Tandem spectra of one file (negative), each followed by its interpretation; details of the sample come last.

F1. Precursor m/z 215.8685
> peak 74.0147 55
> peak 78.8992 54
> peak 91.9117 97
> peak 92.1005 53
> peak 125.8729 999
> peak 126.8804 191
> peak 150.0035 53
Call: Reads as inorganic or metal-containing ion. Confidence 0.80. RT = 157 s CE 35.

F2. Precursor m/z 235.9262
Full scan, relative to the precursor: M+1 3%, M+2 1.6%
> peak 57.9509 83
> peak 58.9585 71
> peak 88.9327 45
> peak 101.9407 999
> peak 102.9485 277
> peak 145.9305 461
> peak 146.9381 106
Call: Reads as inorganic or metal-containing ion. Confidence 0.80. RT = 158 s CE 35.

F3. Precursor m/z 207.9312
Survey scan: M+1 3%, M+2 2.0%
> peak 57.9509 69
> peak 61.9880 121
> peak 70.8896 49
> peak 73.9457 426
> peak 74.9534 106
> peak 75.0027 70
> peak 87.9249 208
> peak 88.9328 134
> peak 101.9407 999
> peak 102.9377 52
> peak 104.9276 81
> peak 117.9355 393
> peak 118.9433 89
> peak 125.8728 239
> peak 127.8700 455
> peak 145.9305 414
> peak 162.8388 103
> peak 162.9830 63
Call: Reads as inorganic or metal-containing ion. Confidence 0.80. RT = 158 s CE 35.

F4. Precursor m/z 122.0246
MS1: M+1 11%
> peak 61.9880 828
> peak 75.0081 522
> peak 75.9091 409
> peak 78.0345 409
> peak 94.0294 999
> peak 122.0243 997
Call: The ion is C6H4NO2-. RT = 158 s CE 35.

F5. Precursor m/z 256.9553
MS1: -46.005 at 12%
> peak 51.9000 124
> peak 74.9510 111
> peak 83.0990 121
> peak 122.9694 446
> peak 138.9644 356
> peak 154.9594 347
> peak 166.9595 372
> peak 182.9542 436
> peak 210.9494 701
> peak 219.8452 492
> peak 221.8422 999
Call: Reads as inorganic or metal-containing ion. Confidence 0.80. RT = 159 s CE 35.

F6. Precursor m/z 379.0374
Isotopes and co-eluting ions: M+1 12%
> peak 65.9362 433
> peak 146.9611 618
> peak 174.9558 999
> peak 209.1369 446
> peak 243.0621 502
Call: Reads as inorganic or metal-containing ion. Confidence 0.65. RT = 159 s CE 35.

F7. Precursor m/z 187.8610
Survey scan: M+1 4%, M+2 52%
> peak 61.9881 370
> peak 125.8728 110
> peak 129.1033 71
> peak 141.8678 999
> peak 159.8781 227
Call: Reads as inorganic or metal-containing ion. Confidence 0.80. RT = 159 s CE 35.

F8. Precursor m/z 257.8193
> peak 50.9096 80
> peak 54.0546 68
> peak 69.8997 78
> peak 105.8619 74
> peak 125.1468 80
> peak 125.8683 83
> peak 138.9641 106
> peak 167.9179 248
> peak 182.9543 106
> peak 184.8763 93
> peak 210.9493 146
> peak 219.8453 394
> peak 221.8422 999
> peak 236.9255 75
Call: Reads as inorganic or metal-containing ion. Confidence 0.80. RT = 159 s CE 35.

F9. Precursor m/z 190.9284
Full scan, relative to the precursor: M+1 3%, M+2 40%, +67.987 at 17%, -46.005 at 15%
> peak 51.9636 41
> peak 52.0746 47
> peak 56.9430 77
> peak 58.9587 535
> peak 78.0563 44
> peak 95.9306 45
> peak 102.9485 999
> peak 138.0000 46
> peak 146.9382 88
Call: Reads as inorganic or metal-containing ion. Confidence 0.80. RT = 160 s CE 35.

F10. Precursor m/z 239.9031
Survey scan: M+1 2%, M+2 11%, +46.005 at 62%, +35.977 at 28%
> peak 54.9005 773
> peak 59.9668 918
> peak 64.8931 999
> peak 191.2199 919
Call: Reads as inorganic or metal-containing ion. Confidence 0.65. RT = 160 s CE 35.

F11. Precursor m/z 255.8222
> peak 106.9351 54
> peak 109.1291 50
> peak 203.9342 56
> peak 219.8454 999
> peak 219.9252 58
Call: Reads as inorganic or metal-containing ion. Confidence 0.65. RT = 160 s CE 35.

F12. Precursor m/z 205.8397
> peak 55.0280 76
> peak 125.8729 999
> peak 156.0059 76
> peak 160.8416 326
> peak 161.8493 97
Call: Reads as inorganic or metal-containing ion. A better scan would help confirm this. Confidence 0.78. RT = 160 s CE 35.

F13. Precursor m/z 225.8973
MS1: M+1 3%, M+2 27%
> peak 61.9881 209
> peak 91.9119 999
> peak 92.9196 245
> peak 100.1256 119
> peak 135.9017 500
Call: Reads as inorganic or metal-containing ion. Confidence 0.80. RT = 160 s CE 35.

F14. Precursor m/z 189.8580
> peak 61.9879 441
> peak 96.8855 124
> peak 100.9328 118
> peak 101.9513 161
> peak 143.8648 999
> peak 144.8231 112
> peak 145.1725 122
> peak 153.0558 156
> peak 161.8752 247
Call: Reads as inorganic or metal-containing ion. Confidence 0.80. RT = 160 s CE 35.

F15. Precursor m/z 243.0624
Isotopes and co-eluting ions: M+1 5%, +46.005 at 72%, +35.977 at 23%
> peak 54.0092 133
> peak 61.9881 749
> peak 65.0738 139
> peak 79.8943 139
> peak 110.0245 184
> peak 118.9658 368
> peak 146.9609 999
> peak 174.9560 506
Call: The ion is C9H11N2O6-. Much of the strong signal is not assigned to this ion. RT = 161 s CE 35.

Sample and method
Source: Vibrio cholerae
Acquired on: Thermo Fusion Orbitrap
Method: rp neg
Material: bacterial cells
Strain: N16961 background
Run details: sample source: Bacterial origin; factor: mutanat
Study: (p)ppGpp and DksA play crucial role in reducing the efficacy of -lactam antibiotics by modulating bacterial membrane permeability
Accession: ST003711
